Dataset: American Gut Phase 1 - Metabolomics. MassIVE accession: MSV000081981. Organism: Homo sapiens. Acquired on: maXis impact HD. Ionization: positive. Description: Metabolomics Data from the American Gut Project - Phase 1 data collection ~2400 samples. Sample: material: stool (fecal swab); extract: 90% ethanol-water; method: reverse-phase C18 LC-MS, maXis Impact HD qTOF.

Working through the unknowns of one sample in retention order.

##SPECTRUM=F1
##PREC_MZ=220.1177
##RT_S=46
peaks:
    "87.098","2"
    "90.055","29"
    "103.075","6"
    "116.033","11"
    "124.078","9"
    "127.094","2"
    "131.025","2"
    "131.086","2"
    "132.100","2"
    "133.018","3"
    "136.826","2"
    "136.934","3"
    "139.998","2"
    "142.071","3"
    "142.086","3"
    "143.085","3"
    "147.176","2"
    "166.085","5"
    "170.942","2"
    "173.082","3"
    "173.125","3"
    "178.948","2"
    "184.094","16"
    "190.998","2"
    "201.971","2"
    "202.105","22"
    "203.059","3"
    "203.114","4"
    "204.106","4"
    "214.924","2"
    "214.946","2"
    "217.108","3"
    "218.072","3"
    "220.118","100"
The ion is C9H18NO5+. This scan alone may not settle the call.

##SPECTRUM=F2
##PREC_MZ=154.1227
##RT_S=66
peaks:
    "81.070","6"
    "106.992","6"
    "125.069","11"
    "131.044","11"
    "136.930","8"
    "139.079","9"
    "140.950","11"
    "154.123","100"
Ion formula probably C9H16NO+.

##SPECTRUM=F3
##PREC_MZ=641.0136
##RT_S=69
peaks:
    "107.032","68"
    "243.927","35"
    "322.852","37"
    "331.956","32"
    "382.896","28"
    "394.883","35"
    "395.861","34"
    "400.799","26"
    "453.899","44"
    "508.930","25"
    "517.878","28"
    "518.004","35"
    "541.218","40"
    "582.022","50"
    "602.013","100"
Reads as inorganic or metal-containing ion. Confidence 0.65.

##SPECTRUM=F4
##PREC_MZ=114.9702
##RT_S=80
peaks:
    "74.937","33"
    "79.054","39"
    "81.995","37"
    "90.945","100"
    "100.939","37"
Reads as inorganic or metal-containing ion. Confidence 0.65.

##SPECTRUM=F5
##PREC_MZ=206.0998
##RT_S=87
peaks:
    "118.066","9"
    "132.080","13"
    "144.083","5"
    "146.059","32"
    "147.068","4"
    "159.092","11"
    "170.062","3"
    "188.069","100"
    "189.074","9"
Low-mass fragments fit 132.080 C9H10N+, 118.066 C8H8N+. No confident formula. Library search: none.

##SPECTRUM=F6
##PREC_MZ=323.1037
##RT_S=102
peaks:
    "118.920","4"
    "124.990","7"
    "139.006","6"
    "144.080","6" = C10H10N+ (C8H5NO4 lost)
    "146.022","10"
    "163.028","5"
    "164.030","4"
    "181.039","6"
    "181.080","5"
    "189.044","4"
    "195.051","10" = C9H9NO4+•
    "201.039","5"
    "207.016","5"
    "207.056","15"
    "224.990","5"
    "226.183","5"
    "229.096","3"
    "231.855","5"
    "233.070","4"
    "236.858","5"
    "238.991","4"
    "251.082","17"
    "252.032","5"
    "252.079","5"
    "277.096","100" = C17H13N2O2+ (CH2O2 lost)
    "280.217","7"
    "282.978","4"
    "290.119","4"
    "294.866","6"
    "295.108","11" = C17H15N2O3+ (CO lost)
    "296.107","5"
    "298.888","6"
    "305.990","4"
    "316.892","4"
    "321.245","5"
    "323.101","8" = C18H15N2O4+ (precursor)
Ion formula probably C18H15N2O4+. This scan alone may not settle the call. Confidence 0.72.

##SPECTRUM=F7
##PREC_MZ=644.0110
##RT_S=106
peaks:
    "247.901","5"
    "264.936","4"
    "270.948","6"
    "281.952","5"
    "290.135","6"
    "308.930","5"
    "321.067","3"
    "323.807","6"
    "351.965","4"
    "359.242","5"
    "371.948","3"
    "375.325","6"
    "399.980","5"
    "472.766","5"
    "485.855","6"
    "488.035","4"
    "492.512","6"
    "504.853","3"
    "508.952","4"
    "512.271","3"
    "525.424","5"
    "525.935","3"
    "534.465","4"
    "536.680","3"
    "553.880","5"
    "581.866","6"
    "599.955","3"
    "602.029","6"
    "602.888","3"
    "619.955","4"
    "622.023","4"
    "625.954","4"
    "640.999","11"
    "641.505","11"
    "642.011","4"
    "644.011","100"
Reads as inorganic or metal-containing ion. Confidence 0.65.

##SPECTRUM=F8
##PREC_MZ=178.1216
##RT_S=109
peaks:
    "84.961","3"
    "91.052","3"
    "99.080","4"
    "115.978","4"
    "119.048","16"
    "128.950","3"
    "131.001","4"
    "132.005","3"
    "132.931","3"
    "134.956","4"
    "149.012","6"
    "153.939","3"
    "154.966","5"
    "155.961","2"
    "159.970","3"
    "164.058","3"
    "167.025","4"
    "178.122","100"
The ion is C11H16NO+. This scan alone may not settle the call.

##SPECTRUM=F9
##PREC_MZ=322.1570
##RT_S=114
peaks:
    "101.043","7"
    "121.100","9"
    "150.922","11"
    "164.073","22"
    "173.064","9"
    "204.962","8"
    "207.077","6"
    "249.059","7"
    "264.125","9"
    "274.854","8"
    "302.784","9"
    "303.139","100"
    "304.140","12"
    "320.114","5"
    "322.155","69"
Ion formula probably C19H20N3O2+. This scan alone may not settle the call.

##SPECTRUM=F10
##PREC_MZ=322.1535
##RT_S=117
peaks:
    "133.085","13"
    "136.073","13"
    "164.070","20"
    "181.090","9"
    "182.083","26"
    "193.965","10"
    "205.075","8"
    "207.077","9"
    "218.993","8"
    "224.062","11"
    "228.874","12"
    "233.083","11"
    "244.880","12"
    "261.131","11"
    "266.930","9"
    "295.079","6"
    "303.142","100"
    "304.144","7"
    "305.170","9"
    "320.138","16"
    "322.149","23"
Ion formula probably C19H20N3O2+. This scan alone may not settle the call.

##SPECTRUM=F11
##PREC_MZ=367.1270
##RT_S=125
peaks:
    "135.969","3"
    "145.014","4"
    "163.026","10"
    "164.064","3"
    "166.133","4"
    "175.109","5"
    "175.977","4"
    "181.036","6"
    "186.971","3"
    "189.042","17" = C10H7NO3+•
    "207.053","14"
    "220.825","4"
    "224.985","4"
    "233.071","18"
    "238.937","3"
    "245.015","3"
    "251.055","12" = C13H8F3NO+•
    "251.078","13" = C13H10F3N2+ (C5H8O3 lost)
    "254.882","5"
    "260.057","3"
    "277.094","23" = C15H12F3N2+ (C3H6O3 lost)
    "278.092","6"
    "303.120","3"
    "314.136","6"
    "321.062","4"
    "321.121","100" = C17H16F3N2O+ (CH2O2 lost)
    "321.910","5"
    "322.128","19" = C17H17F3N2O+•
    "323.004","4"
    "323.126","4"
    "356.984","6"
    "357.231","3"
    "362.927","6"
    "365.172","5"
Likely formula C18H17F3N2O3 ([M+H]+, ion C18H18F3N2O3+). This scan alone may not settle the call. Confidence 0.80.
Possible structures for C18H17F3N2O3 [M+H]+ (probability): 25% Ridogrel, O=C(O)CCCCON=C(c1cccnc1)c1cccc(C(F)(F)F)c1 | 75% none of these

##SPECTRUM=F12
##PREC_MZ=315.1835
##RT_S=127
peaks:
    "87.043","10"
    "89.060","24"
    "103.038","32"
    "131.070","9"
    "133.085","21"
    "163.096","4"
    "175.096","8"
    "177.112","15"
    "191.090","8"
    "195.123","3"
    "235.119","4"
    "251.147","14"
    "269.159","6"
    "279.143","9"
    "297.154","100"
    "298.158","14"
Likely magnesium adduct ion: MgC15H31O3S+. Confidence 0.50.

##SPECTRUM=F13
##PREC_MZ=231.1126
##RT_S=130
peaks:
    "124.012","7"
    "130.053","6"
    "143.072","6"
    "144.073","5"
    "154.038","5"
    "154.062","7"
    "158.096","100" = C11H12N+ (C2H3NO2 lost)
    "159.099","5"
    "160.099","6"
    "163.979","4"
    "168.105","4"
    "169.082","4"
    "180.910","9"
    "185.150","4"
    "188.066","7"
    "208.977","11"
    "214.081","8"
    "215.088","5"
    "231.110","55" = C13H15N2O2+ (precursor)
Tentatively Tetrahydroharman-3-carboxylic acid, CC1NC(C(=O)O)Cc2c1[nH]c1ccccc21 (C13H14N2O2, [M+H]+). Confidence 0.52.
Possible structures for C13H14N2O2 [M+H]+ (probability): 52% Tetrahydroharman-3-carboxylic acid, CC1NC(C(=O)O)Cc2c1[nH]c1ccccc21 | 11% N-[2-(2-methyl-1H-indol-3-yl)ethyl]-2-oxoacetamide, Cc1[nH]c2ccccc2c1CCNC(=O)C=O | 37% none of these

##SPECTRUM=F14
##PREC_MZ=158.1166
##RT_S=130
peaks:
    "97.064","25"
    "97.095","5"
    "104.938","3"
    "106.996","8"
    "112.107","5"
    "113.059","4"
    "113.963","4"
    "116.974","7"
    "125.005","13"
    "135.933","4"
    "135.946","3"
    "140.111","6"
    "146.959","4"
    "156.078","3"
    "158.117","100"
The ion is C8H16NO2+. This scan alone may not settle the call.

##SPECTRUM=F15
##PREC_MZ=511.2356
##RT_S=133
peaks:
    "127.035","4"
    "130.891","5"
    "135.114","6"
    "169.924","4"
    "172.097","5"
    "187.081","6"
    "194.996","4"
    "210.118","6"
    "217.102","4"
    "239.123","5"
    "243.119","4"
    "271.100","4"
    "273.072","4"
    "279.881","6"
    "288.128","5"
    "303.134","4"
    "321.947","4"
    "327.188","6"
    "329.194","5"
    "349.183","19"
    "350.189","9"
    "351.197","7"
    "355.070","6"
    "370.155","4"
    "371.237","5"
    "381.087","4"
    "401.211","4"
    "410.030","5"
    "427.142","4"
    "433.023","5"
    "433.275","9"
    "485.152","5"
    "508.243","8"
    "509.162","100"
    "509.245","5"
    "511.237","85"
Ion formula probably C20H40NaO13+. This ion alone may not settle the call.

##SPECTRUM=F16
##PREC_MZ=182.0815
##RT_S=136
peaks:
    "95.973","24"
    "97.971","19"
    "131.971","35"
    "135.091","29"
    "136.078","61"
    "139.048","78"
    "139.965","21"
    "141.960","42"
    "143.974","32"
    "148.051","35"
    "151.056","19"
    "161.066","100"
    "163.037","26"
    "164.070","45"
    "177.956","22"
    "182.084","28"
Likely formula C9H11NO3 ([M+H]+, ion C9H12NO3+). Much of the strong signal is not assigned to this ion.
